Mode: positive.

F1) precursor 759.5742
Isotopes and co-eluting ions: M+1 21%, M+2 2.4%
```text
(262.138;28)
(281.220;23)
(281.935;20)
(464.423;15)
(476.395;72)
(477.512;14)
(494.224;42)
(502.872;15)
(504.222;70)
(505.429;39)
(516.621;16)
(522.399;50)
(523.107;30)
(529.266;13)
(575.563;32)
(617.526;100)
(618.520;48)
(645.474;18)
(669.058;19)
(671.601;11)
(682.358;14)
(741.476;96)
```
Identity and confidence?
Tentative composition C42H81NO8P+. What was isolated is the M+1 isotope of that ion. Retention 47.2 min. Energy setting: 35.

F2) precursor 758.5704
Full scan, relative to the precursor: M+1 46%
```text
(281.116;5)
(333.401;5)
(336.279;2)
(369.038;3)
(420.278;3)
(476.409;38) C30H54NO3+
(478.043;3)
(494.264;15)
(504.287;35)
(522.343;18)
(555.545;3)
(575.201;18)
(603.135;7)
(603.788;6)
(616.895;5)
(617.549;100) C40H73O4+
(738.896;4)
```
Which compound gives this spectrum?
Tentative composition C42H81NO8P+. Retention 47.1 min. Energy setting: 35.

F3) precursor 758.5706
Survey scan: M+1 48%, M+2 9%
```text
(281.128;2)
(476.230;6)
(494.375;4)
(504.183;9)
(522.131;12)
(575.370;3)
(595.554;2)
(617.516;100) C39H69O5+
(641.618;6)
(660.480;3)
```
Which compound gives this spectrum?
Tentative composition C42H81NO8P+. Retention 47.4 min. Energy setting: 35.

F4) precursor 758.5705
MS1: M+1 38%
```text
(419.888;2)
(448.149;2)
(476.330;21)
(485.023;9)
(494.252;12)
(504.373;21)
(522.346;10)
(617.448;100) C34H66O7P+
(641.348;2)
(699.468;2)
```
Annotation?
Tentative composition C42H81NO8P+. A better scan would help confirm this. Retention 47.3 min. Energy setting: 35.

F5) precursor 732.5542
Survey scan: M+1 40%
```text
(450.350;32)
(468.190;25)
(476.388;100) C26H55NO4P+
(478.385;58)
(496.459;44)
(504.154;11)
(518.399;29) C28H57NO5P+
(549.345;25)
(591.541;32)
```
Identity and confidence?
Tentative composition C40H79NO8P+. Retention 47.4 min. Energy setting: 35.

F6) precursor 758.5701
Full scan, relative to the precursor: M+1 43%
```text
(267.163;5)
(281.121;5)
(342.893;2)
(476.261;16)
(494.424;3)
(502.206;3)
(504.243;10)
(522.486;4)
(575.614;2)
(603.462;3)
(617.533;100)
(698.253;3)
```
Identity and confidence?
Tentative composition C42H81NO8P+. A better scan would help confirm this. Retention 47.3 min. Energy setting: 35.

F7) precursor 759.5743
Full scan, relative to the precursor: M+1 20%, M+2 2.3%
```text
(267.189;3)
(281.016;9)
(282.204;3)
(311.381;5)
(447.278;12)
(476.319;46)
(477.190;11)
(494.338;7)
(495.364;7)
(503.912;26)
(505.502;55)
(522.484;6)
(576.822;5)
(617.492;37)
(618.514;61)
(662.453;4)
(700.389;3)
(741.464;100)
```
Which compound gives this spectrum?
Tentative composition C42H81NO8P+. What was isolated is the M+1 isotope of that ion. Retention 47.2 min. Energy setting: 35.

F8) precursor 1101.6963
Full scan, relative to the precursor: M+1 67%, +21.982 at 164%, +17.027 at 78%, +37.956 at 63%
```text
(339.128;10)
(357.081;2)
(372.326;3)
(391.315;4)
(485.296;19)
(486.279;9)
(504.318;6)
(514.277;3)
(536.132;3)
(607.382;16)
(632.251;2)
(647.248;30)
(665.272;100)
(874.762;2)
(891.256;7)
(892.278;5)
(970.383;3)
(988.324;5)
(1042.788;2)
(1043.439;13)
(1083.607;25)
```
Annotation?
[M+H]+ of C60H92N8O11; a weak lead is Aureobasidin A, CCC(C)C1NC(=O)C2CCCN2C(=O)C(Cc2ccccc2)N(C)C(=O)C(Cc2ccccc2)NC(=O)C(C(C)C)N(C)C(=O)C(C(C)CC)OC(=O)C(C(C)(C)O)N(C)C(=O)C(CC(C)C)NC(=O)C(C(C)C)N(C)C1=O or something close to it. A better scan would help confirm this. Retention 47.5 min. Energy setting: 35.
Candidates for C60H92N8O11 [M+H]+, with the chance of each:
0.52 Aureobasidin A, CCC(C)C1NC(=O)C2CCCN2C(=O)C(Cc2ccccc2)N(C)C(=O)C(Cc2ccccc2)NC(=O)C(C(C)C)N(C)C(=O)C(C(C)CC)OC(=O)C(C(C)(C)O)N(C)C(=O)C(CC(C)C)NC(=O)C(C(C)C)N(C)C1=O
0.05 CCC(C)C1OC(=O)C(C(C)(C)O)N(C)C(=O)C(CC(C)C)NC(=O)C(C(C)C)N(C)C(=O)C(CC(C)C)NC(=O)C2CCCN2C(=O)C(Cc2ccccc2)N(C)C(=O)C(Cc2ccccc2)NC(=O)C(C(C)C)N(C)C1=O
0.04 CCC(C)C1NC(=O)C2CCCN2C(=O)C(Cc2ccccc2)N(C)C(=O)C(Cc2ccccc2)NC(=O)C(C(C)C)N(C)C(=O)C(C(C)CC)OC(=O)C(C(O)CC)N(C)C(=O)C(CC(C)C)NC(=O)C(C(C)C)N(C)C1=O
0.39 something else

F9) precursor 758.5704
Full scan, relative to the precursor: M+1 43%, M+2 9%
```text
(476.409;10) C30H54NO3+
(494.202;11)
(504.250;12)
(520.596;3)
(522.267;18)
(575.542;5) C38H71O3+
(603.492;11) C38H67O5+
(615.956;2)
(617.415;100) C33H62O8P+
(699.222;2)
(740.420;2)
```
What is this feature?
Tentative composition C42H81NO8P+. Retention 47.3 min. Energy setting: 35.

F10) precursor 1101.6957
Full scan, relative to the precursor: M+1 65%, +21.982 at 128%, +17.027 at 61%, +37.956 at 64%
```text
(339.074;5)
(372.183;3)
(391.195;4)
(485.250;19)
(486.224;10)
(504.222;5)
(514.151;4)
(607.289;13)
(632.405;3)
(637.339;3)
(647.203;30) C32H31N4O11+
(665.247;100) C33H37N4O11+
(745.229;3)
(834.384;4)
(873.435;3)
(891.306;6)
(892.251;4)
(970.325;5)
(988.339;6)
(1043.294;19)
(1073.445;3)
(1083.477;31)
```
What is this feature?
[M+H]+ of C60H92N8O11; a weak lead is Aureobasidin A, CCC(C)C1NC(=O)C2CCCN2C(=O)C(Cc2ccccc2)N(C)C(=O)C(Cc2ccccc2)NC(=O)C(C(C)C)N(C)C(=O)C(C(C)CC)OC(=O)C(C(C)(C)O)N(C)C(=O)C(CC(C)C)NC(=O)C(C(C)C)N(C)C1=O or something close to it. A better scan would help confirm this. Retention 47.4 min. Energy setting: 35.
Candidates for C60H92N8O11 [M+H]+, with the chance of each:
0.52 Aureobasidin A, CCC(C)C1NC(=O)C2CCCN2C(=O)C(Cc2ccccc2)N(C)C(=O)C(Cc2ccccc2)NC(=O)C(C(C)C)N(C)C(=O)C(C(C)CC)OC(=O)C(C(C)(C)O)N(C)C(=O)C(CC(C)C)NC(=O)C(C(C)C)N(C)C1=O
0.05 CCC(C)C1OC(=O)C(C(C)(C)O)N(C)C(=O)C(CC(C)C)NC(=O)C(C(C)C)N(C)C(=O)C(CC(C)C)NC(=O)C2CCCN2C(=O)C(Cc2ccccc2)N(C)C(=O)C(Cc2ccccc2)NC(=O)C(C(C)C)N(C)C1=O
0.04 CCC(C)C1NC(=O)C2CCCN2C(=O)C(Cc2ccccc2)N(C)C(=O)C(Cc2ccccc2)NC(=O)C(C(C)C)N(C)C(=O)C(C(C)CC)OC(=O)C(C(O)CC)N(C)C(=O)C(CC(C)C)NC(=O)C(C(C)C)N(C)C1=O
0.39 something else

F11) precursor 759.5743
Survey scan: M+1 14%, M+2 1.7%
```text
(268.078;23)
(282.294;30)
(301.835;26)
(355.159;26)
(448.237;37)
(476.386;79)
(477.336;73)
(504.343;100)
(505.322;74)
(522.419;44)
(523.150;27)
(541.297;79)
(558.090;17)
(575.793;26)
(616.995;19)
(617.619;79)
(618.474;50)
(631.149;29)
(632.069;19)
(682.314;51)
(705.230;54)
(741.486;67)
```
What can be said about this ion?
Tentative composition C42H81NO8P+. What was isolated is the M+1 isotope of that ion. Retention 47.1 min. Energy setting: 35.

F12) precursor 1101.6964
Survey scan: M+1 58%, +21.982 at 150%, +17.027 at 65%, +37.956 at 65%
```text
(339.296;4) C16H35N8+
(372.303;2)
(391.219;4)
(485.267;16)
(486.327;12)
(504.162;7)
(514.264;4)
(598.423;3)
(607.184;13)
(619.393;2)
(632.348;4)
(647.291;28)
(665.228;100) C30H33N8O10+
(834.315;3)
(874.349;3)
(891.496;7) C46H67N8O10+
(892.414;7)
(970.305;5)
(988.531;5)
(1043.408;17)
(1073.336;2)
(1083.682;25) C60H91N8O10+
```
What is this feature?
[M+H]+ of C60H92N8O11; a weak lead is Aureobasidin A, CCC(C)C1NC(=O)C2CCCN2C(=O)C(Cc2ccccc2)N(C)C(=O)C(Cc2ccccc2)NC(=O)C(C(C)C)N(C)C(=O)C(C(C)CC)OC(=O)C(C(C)(C)O)N(C)C(=O)C(CC(C)C)NC(=O)C(C(C)C)N(C)C1=O or something close to it. A better scan would help confirm this. Retention 47.6 min. Energy setting: 35.
Candidates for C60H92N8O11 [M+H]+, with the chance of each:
0.52 Aureobasidin A, CCC(C)C1NC(=O)C2CCCN2C(=O)C(Cc2ccccc2)N(C)C(=O)C(Cc2ccccc2)NC(=O)C(C(C)C)N(C)C(=O)C(C(C)CC)OC(=O)C(C(C)(C)O)N(C)C(=O)C(CC(C)C)NC(=O)C(C(C)C)N(C)C1=O
0.05 CCC(C)C1OC(=O)C(C(C)(C)O)N(C)C(=O)C(CC(C)C)NC(=O)C(C(C)C)N(C)C(=O)C(CC(C)C)NC(=O)C2CCCN2C(=O)C(Cc2ccccc2)N(C)C(=O)C(Cc2ccccc2)NC(=O)C(C(C)C)N(C)C1=O
0.04 CCC(C)C1NC(=O)C2CCCN2C(=O)C(Cc2ccccc2)N(C)C(=O)C(Cc2ccccc2)NC(=O)C(C(C)C)N(C)C(=O)C(C(C)CC)OC(=O)C(C(O)CC)N(C)C(=O)C(CC(C)C)NC(=O)C(C(C)C)N(C)C1=O
0.39 something else

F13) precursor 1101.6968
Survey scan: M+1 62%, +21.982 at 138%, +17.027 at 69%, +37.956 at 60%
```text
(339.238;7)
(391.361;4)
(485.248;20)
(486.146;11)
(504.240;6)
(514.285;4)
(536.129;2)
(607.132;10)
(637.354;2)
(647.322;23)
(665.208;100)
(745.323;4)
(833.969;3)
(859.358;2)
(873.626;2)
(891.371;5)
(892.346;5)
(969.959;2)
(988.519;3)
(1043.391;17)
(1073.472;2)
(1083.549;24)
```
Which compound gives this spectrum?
[M+H]+ of C60H92N8O11; a weak lead is Aureobasidin A, CCC(C)C1NC(=O)C2CCCN2C(=O)C(Cc2ccccc2)N(C)C(=O)C(Cc2ccccc2)NC(=O)C(C(C)C)N(C)C(=O)C(C(C)CC)OC(=O)C(C(C)(C)O)N(C)C(=O)C(CC(C)C)NC(=O)C(C(C)C)N(C)C1=O or something close to it. Retention 47.5 min. Energy setting: 35.
Candidates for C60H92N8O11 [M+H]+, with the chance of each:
0.56 Aureobasidin A, CCC(C)C1NC(=O)C2CCCN2C(=O)C(Cc2ccccc2)N(C)C(=O)C(Cc2ccccc2)NC(=O)C(C(C)C)N(C)C(=O)C(C(C)CC)OC(=O)C(C(C)(C)O)N(C)C(=O)C(CC(C)C)NC(=O)C(C(C)C)N(C)C1=O
0.44 something else

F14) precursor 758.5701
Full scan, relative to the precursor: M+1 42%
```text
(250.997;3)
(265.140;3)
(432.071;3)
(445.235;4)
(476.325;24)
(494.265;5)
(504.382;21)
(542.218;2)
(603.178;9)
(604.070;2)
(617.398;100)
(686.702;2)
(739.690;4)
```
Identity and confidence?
Tentative composition C42H81NO8P+. A better scan would help confirm this. Some main peaks are unassigned, so the spectrum may be mixed. Retention 47.2 min. Energy setting: 35.

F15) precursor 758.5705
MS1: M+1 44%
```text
(324.987;7)
(327.068;4)
(476.453;5)
(494.383;10) C29H52NO5+
(504.522;5)
(505.711;3)
(514.901;2)
(522.402;8)
(544.174;5)
(575.667;5)
(603.735;3)
(617.516;100) C39H69O5+
(659.600;5)
(740.371;3)
```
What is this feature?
Tentative composition C42H81NO8P+. Retention 47.3 min. Energy setting: 35.

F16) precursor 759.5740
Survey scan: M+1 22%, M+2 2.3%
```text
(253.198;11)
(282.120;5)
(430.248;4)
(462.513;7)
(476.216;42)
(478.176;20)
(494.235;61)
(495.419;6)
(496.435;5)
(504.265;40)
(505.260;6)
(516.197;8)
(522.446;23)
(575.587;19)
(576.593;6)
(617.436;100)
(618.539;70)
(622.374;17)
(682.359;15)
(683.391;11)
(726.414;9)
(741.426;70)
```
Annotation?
Tentative composition C42H81NO8P+. What was isolated is the M+1 isotope of that ion. Retention 47.2 min. Energy setting: 35.

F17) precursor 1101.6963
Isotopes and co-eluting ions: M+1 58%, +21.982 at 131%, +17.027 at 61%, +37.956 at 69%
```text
(339.150;9)
(372.299;3)
(391.222;4)
(485.194;22)
(486.123;10)
(504.194;4)
(514.335;3)
(536.291;3)
(607.203;9) C30H31N4O10+
(619.377;3)
(632.253;5)
(647.195;28) C32H31N4O11+
(665.292;100)
(745.436;3)
(834.153;4)
(891.299;2)
(892.259;5)
(970.394;3)
(988.504;6)
(1043.309;14)
(1073.327;2)
(1083.451;29)
```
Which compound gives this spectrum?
[M+H]+ of C60H92N8O11; a weak lead is Aureobasidin A, CCC(C)C1NC(=O)C2CCCN2C(=O)C(Cc2ccccc2)N(C)C(=O)C(Cc2ccccc2)NC(=O)C(C(C)C)N(C)C(=O)C(C(C)CC)OC(=O)C(C(C)(C)O)N(C)C(=O)C(CC(C)C)NC(=O)C(C(C)C)N(C)C1=O or something close to it. A better scan would help confirm this. Retention 47.4 min. Energy setting: 35.
Candidates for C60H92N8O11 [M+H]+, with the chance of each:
0.52 Aureobasidin A, CCC(C)C1NC(=O)C2CCCN2C(=O)C(Cc2ccccc2)N(C)C(=O)C(Cc2ccccc2)NC(=O)C(C(C)C)N(C)C(=O)C(C(C)CC)OC(=O)C(C(C)(C)O)N(C)C(=O)C(CC(C)C)NC(=O)C(C(C)C)N(C)C1=O
0.05 CCC(C)C1OC(=O)C(C(C)(C)O)N(C)C(=O)C(CC(C)C)NC(=O)C(C(C)C)N(C)C(=O)C(CC(C)C)NC(=O)C2CCCN2C(=O)C(Cc2ccccc2)N(C)C(=O)C(Cc2ccccc2)NC(=O)C(C(C)C)N(C)C1=O
0.04 CCC(C)C1NC(=O)C2CCCN2C(=O)C(Cc2ccccc2)N(C)C(=O)C(Cc2ccccc2)NC(=O)C(C(C)C)N(C)C(=O)C(C(C)CC)OC(=O)C(C(O)CC)N(C)C(=O)C(CC(C)C)NC(=O)C(C(C)C)N(C)C1=O
0.39 something else

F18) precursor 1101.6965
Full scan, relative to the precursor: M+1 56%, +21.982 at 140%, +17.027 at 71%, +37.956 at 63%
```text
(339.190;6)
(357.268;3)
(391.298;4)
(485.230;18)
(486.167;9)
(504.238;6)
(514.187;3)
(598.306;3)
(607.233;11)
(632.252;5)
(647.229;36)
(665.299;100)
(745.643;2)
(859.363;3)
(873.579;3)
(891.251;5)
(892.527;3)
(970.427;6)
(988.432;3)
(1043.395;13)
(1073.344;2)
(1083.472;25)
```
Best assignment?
[M+H]+ of C60H92N8O11; a weak lead is Aureobasidin A, CCC(C)C1NC(=O)C2CCCN2C(=O)C(Cc2ccccc2)N(C)C(=O)C(Cc2ccccc2)NC(=O)C(C(C)C)N(C)C(=O)C(C(C)CC)OC(=O)C(C(C)(C)O)N(C)C(=O)C(CC(C)C)NC(=O)C(C(C)C)N(C)C1=O or something close to it. A better scan would help confirm this. Retention 47.5 min. Energy setting: 35.
Candidates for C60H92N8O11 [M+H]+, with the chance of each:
0.52 Aureobasidin A, CCC(C)C1NC(=O)C2CCCN2C(=O)C(Cc2ccccc2)N(C)C(=O)C(Cc2ccccc2)NC(=O)C(C(C)C)N(C)C(=O)C(C(C)CC)OC(=O)C(C(C)(C)O)N(C)C(=O)C(CC(C)C)NC(=O)C(C(C)C)N(C)C1=O
0.05 CCC(C)C1OC(=O)C(C(C)(C)O)N(C)C(=O)C(CC(C)C)NC(=O)C(C(C)C)N(C)C(=O)C(CC(C)C)NC(=O)C2CCCN2C(=O)C(Cc2ccccc2)N(C)C(=O)C(Cc2ccccc2)NC(=O)C(C(C)C)N(C)C1=O
0.04 CCC(C)C1NC(=O)C2CCCN2C(=O)C(Cc2ccccc2)N(C)C(=O)C(Cc2ccccc2)NC(=O)C(C(C)C)N(C)C(=O)C(C(C)CC)OC(=O)C(C(O)CC)N(C)C(=O)C(CC(C)C)NC(=O)C(C(C)C)N(C)C1=O
0.39 something else

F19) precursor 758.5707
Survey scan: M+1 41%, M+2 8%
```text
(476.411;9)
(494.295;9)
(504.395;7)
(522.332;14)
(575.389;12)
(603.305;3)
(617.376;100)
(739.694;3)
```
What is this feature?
Tentative composition C42H81NO8P+. Some main peaks are unassigned, so the spectrum may be mixed. Retention 47.2 min. Energy setting: 35.

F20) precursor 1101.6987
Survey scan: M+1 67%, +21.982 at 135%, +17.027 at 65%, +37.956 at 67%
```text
(339.178;6)
(391.126;4)
(485.233;20)
(486.234;11)
(504.204;6)
(514.279;4)
(536.399;2)
(598.305;3)
(607.271;11)
(632.416;3)
(637.288;3)
(647.286;35)
(665.197;100) C29H29N8O11+
(834.116;3)
(859.479;2)
(891.411;6)
(892.408;4)
(970.512;4)
(988.457;5)
(1043.395;15)
(1073.343;4)
(1083.567;31)
```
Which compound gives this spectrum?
[M+H]+ of C60H92N8O11; a weak lead is Aureobasidin A, CCC(C)C1NC(=O)C2CCCN2C(=O)C(Cc2ccccc2)N(C)C(=O)C(Cc2ccccc2)NC(=O)C(C(C)C)N(C)C(=O)C(C(C)CC)OC(=O)C(C(C)(C)O)N(C)C(=O)C(CC(C)C)NC(=O)C(C(C)C)N(C)C1=O or something close to it. Retention 47.5 min. Energy setting: 35.
Candidates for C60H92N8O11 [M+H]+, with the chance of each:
0.56 Aureobasidin A, CCC(C)C1NC(=O)C2CCCN2C(=O)C(Cc2ccccc2)N(C)C(=O)C(Cc2ccccc2)NC(=O)C(C(C)C)N(C)C(=O)C(C(C)CC)OC(=O)C(C(C)(C)O)N(C)C(=O)C(CC(C)C)NC(=O)C(C(C)C)N(C)C1=O
0.44 something else

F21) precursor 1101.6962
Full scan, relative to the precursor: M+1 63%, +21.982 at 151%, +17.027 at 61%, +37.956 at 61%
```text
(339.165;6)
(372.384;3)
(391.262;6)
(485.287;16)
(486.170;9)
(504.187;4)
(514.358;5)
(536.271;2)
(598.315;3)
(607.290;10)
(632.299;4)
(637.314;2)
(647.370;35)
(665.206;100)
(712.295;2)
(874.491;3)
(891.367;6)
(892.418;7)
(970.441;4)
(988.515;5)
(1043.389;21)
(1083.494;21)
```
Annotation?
[M+H]+ of C60H92N8O11; a weak lead is Aureobasidin A, CCC(C)C1NC(=O)C2CCCN2C(=O)C(Cc2ccccc2)N(C)C(=O)C(Cc2ccccc2)NC(=O)C(C(C)C)N(C)C(=O)C(C(C)CC)OC(=O)C(C(C)(C)O)N(C)C(=O)C(CC(C)C)NC(=O)C(C(C)C)N(C)C1=O or something close to it. Retention 47.3 min. Energy setting: 35.
Candidates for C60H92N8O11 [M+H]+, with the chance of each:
0.56 Aureobasidin A, CCC(C)C1NC(=O)C2CCCN2C(=O)C(Cc2ccccc2)N(C)C(=O)C(Cc2ccccc2)NC(=O)C(C(C)C)N(C)C(=O)C(C(C)CC)OC(=O)C(C(C)(C)O)N(C)C(=O)C(CC(C)C)NC(=O)C(C(C)C)N(C)C1=O
0.44 something else

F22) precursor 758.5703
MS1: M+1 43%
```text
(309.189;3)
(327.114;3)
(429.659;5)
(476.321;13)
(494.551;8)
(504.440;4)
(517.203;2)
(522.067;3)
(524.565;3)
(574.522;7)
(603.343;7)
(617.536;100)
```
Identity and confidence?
Tentative composition C42H81NO8P+. A better scan would help confirm this. Retention 47.2 min. Energy setting: 35.

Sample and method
Source given for the study: Spinacia oleracea
Acquired on: LTQ-FT (Thermo Fisher Scientific)
Sample: treatment: UV cut film; tissue: leaf; organism: Spinacia oleracea
Repository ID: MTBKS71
